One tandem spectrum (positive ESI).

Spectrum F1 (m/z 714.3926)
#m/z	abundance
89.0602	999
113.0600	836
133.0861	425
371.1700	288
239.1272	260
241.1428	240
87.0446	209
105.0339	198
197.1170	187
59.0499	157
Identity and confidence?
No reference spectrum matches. Tentative formulas, best first: C32H60NO16+ 0.09. By mass alone: 89.0602 C4H9O2+, 87.0446 C4H7O2+, 59.0499 C3H7O+. Possible markers: 89.0602 (polyethylene glycol unit). RT = 310 s

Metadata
Species: Theonella swinhoei
Mass spectrometer: Q Exactive
Strain: yellow chemotype
Dataset: Theonella swinhoei (yellow chemotype) and Entotheonella enriched cell fractions
